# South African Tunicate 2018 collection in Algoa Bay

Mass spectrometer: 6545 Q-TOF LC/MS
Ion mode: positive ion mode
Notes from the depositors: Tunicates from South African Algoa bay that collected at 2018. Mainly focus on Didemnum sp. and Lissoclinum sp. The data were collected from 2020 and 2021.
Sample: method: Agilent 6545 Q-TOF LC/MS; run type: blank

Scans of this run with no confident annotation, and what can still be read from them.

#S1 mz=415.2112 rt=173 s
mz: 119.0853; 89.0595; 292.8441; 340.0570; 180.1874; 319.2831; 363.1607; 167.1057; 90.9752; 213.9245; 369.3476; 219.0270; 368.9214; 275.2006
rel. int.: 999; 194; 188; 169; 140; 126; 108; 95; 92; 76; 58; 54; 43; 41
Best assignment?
Ion formula probably C24H31O6+.
Annotated peaks: 119.0853 C9H11+; 167.1057 C10H15O2+; 275.2006 C18H27O2+ (loss of C6H4O4); 363.1607 C23H23O4+ (loss of CH8O2)
Possible structures (probability): Schizandrin, COc1cc2c(c(OC)c1OC)-c1c(cc(OC)c(OC)c1OC)CC(C)(O)C(C)C2 as [M+H-H2O]+, p=16%; Dimethyldibenzylidene sorbitol, Cc1ccc(C2OC3COC(c4ccc(C)c(C)c4)OC3C(C(O)CO)O2)cc1C as [M+H]+, p=4%; other, p=80%

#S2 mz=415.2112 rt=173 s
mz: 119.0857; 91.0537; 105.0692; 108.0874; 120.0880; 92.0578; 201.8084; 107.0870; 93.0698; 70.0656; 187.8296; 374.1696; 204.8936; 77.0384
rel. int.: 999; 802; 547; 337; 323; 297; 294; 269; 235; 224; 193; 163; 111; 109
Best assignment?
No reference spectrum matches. No confident formula. Low-mass fragments fit 119.0857 C9H11+, 105.0692 C8H9+, 93.0698 C7H9+, 91.0537 C7H7+, 77.0384 C6H5+, 70.0656 C4H8N+.

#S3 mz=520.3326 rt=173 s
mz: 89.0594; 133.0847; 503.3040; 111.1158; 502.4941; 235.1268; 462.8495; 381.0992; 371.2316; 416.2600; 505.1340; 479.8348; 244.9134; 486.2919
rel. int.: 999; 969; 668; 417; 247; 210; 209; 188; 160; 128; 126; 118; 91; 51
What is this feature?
Likely undecaethylene glycol, OCCOCCOCCOCCOCCOCCOCCOCCOCCOCCOCCO (C22H46O12, [M+NH4]+).
Annotated peaks: 89.0594 C4H9O2+ (piece *CCOCCO); 111.1158 C8H15+; 371.2316 C19H33NO6+•; 486.2919 C21H44NO11+ (loss of CH6O); 503.3040 C22H47O12+ (loss of NH3)
Possible structures for C22H46O12 [M+NH4]+ (probability): undecaethylene glycol, OCCOCCOCCOCCOCCOCCOCCOCCOCCOCCOCCO, p=87%; other, p=13%

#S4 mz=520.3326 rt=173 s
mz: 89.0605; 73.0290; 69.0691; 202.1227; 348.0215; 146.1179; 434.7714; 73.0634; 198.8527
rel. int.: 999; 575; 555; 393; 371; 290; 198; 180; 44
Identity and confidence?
Ion formula probably C22H50NO12+.
Annotated peaks: 69.0691 C5H9+; 73.0290 C3H5O2+; 89.0605 C4H9O2+; 202.1227 C13H16NO+

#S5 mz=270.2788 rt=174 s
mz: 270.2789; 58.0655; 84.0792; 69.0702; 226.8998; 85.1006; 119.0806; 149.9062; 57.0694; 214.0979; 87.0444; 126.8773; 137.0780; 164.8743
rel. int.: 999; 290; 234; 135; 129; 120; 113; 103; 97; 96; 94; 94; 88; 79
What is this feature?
The ion is C17H36NO+.

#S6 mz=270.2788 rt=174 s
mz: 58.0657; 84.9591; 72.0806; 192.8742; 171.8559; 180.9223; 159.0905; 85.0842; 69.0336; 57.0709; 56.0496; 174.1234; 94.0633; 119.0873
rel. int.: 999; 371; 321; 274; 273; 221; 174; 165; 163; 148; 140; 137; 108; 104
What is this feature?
Ion formula probably C17H36NO+. Some main peaks are unassigned, so the spectrum may be mixed.

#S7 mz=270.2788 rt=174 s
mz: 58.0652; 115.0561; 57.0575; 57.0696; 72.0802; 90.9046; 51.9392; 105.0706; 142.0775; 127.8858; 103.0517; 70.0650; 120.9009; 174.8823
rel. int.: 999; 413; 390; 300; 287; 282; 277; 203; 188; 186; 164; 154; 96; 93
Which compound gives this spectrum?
Ion formula probably C17H36NO+.
Annotated peaks: 57.0696 C4H9+; 58.0652 C3H8N+; 70.0650 C4H8N+; 72.0802 C4H10N+ (loss of C13H26O)

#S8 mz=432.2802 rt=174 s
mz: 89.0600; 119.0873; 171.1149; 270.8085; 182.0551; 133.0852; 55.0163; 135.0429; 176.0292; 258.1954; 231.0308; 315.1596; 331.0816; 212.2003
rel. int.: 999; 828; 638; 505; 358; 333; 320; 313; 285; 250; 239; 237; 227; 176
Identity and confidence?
Ion formula probably C18H42NO10+. This scan alone may not settle the call. Some main peaks are unassigned, so the spectrum may be mixed.

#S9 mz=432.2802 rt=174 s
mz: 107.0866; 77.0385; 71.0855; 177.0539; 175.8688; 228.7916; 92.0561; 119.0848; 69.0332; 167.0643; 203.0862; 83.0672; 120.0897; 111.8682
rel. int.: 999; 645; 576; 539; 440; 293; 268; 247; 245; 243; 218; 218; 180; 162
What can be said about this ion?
The ion is C18H42NO10+. This scan alone may not settle the call.

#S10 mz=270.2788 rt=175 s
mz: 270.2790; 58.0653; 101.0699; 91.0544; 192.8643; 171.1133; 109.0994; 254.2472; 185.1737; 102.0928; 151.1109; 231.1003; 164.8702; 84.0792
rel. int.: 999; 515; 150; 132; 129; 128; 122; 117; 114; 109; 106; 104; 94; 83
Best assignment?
Ion formula probably C17H36NO+.

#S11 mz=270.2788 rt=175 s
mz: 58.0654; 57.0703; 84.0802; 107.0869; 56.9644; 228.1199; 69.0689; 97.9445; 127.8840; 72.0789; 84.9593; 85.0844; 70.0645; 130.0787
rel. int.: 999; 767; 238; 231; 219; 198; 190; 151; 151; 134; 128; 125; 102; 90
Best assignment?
C17H36NO+; most likely C17H35NO as [M+H]+. No structure assigned. This scan alone may not settle the call.
Annotated peaks: 57.0703 C4H9+; 58.0654 C3H8N+; 69.0689 C5H9+; 70.0645 C4H8N+; 84.0802 C5H10N+ (loss of C12H26O)

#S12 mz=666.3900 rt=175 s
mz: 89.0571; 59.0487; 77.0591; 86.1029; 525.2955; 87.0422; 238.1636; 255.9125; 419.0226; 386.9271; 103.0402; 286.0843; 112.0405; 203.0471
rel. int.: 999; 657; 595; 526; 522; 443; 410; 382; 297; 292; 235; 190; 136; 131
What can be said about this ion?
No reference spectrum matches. No confident formula. Low-mass fragments fit 77.0591 C3H9O2+, 59.0487 C3H7O+.

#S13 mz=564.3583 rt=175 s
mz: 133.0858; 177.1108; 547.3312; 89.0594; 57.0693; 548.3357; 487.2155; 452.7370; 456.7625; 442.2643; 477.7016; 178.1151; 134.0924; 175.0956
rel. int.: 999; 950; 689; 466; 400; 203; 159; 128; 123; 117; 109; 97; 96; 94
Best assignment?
[M+NH4]+ of C24H50O13; best candidate, uncertain: dodecaethylene glycol, OCCOCCOCCOCCOCCOCCOCCOCCOCCOCCOCCOCCO. This scan alone may not settle the call.
Annotated peaks: 57.0693 C4H9+; 89.0594 C4H9O2+; 133.0858 C6H13O3+; 175.0956 C8H15O4+; 547.3312 C24H51O13+ (loss of NH3)
Possible structures for C24H50O13 [M+NH4]+ (probability): dodecaethylene glycol, OCCOCCOCCOCCOCCOCCOCCOCCOCCOCCOCCOCCO, p=70%; other, p=30%

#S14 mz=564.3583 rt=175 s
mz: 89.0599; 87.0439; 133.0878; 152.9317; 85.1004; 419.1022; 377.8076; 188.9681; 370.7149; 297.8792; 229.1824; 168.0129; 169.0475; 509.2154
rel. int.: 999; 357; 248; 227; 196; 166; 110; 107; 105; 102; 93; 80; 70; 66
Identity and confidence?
Ion formula probably C24H54NO13+.
Annotated peaks: 85.1004 C6H13+; 87.0439 C4H7O2+; 89.0599 C4H9O2+; 168.0129 C3H6NO7+

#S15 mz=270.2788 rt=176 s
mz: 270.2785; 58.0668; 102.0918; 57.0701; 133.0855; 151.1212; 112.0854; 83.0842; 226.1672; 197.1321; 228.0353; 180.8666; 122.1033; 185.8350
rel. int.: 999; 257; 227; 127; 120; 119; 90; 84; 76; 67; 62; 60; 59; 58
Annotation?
C17H36NO+; most likely C17H35NO as [M+H]+. No structure assigned.

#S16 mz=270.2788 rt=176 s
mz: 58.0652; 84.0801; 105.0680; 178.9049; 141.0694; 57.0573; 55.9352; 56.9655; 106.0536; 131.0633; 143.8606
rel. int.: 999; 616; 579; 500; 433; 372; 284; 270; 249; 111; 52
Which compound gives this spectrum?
Ion formula probably C17H36NO+.

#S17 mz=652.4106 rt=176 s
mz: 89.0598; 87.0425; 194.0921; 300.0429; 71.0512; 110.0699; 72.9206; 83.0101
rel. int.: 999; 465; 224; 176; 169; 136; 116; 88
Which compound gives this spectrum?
The ion is C28H62NO15+. This scan alone may not settle the call.

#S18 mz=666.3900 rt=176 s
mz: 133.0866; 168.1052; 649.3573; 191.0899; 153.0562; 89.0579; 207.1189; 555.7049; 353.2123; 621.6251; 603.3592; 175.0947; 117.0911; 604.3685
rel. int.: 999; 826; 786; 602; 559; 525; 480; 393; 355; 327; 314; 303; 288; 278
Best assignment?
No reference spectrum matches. No confident formula. Low-mass fragments fit 133.0866 C6H13O3+, 117.0911 C6H13O2+.

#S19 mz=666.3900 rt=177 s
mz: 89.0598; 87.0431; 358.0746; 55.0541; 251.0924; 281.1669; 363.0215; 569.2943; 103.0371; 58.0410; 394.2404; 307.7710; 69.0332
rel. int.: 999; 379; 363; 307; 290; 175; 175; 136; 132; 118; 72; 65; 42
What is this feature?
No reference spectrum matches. No confident formula. Low-mass fragments fit 89.0598 C4H9O2+, 87.0431 C4H7O2+, 55.0541 C4H7+.

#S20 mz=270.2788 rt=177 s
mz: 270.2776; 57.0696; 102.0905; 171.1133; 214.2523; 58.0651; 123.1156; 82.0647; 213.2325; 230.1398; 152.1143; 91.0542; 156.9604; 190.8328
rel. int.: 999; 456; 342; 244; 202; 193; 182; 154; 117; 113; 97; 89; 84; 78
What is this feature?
Ion formula probably C17H36NO+.
Annotated peaks: 57.0696 C4H9+; 58.0651 C3H8N+; 82.0647 C5H8N+ (loss of C12H28O); 102.0905 C5H12NO+ (loss of C12H24); 214.2523 C14H32N+ (loss of C3H4O); 270.2776 C17H36NO+ precursor
Possible structures for C17H35NO [M+H]+ (probability): Capsi-amide, CC(=O)NCCCCCCCCCCCCC(C)C, p=37%; other, p=63%

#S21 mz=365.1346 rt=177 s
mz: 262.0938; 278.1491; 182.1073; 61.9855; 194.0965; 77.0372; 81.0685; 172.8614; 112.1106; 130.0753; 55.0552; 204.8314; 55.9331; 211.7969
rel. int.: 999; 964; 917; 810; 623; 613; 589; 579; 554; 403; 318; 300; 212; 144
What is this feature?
Ion formula probably C20H22NaO5+. This scan alone may not settle the call. Some main peaks are unassigned, so the spectrum may be mixed.

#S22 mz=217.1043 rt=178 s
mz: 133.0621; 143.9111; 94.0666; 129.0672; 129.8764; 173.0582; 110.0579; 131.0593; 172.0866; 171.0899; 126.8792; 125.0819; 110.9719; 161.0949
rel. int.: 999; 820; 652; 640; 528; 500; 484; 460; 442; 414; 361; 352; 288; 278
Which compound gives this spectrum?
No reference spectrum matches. No confident formula. Low-mass fragments fit 125.0819 C5H9N4+.

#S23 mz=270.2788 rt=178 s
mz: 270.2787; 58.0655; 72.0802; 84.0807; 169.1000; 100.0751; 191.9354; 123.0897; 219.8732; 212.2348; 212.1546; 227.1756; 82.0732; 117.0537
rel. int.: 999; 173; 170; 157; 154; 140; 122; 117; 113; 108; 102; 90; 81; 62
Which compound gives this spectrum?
Ion formula probably C17H36NO+.

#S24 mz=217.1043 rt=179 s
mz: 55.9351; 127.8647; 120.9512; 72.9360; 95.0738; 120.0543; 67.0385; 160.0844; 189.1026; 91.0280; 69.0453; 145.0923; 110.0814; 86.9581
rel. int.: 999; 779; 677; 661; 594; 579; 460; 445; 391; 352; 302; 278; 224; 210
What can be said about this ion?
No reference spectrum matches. No confident formula.

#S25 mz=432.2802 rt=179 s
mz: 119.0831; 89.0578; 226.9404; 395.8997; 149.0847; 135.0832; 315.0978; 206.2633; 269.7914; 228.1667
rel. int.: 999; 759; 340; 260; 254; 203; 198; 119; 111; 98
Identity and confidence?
The ion is C18H42NO10+. This scan alone may not settle the call. Some main peaks are unassigned, so the spectrum may be mixed.

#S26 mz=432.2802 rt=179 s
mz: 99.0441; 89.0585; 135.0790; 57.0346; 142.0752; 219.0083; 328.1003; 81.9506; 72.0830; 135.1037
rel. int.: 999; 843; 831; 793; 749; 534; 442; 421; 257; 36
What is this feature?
Ion formula probably C18H42NO10+. This scan alone may not settle the call.

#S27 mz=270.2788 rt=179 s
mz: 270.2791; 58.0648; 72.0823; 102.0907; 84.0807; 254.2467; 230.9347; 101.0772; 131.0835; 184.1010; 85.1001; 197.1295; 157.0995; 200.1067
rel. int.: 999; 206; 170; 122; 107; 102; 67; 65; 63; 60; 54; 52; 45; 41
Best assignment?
Ion formula probably C17H36NO+.

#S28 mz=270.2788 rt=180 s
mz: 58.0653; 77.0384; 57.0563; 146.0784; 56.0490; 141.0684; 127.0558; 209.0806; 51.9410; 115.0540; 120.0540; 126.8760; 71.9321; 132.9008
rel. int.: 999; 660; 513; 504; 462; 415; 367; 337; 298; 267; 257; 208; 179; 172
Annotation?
The ion is C17H36NO+. This scan alone may not settle the call.

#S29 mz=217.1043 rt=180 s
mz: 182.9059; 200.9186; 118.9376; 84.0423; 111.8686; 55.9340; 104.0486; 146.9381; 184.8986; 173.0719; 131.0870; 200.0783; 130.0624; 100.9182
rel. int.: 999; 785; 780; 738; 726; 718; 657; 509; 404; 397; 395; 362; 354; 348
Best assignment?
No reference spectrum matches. No confident formula. Mass differences fit NH3 to 200.0783. Low-mass fragments fit 104.0486 C7H6N+.
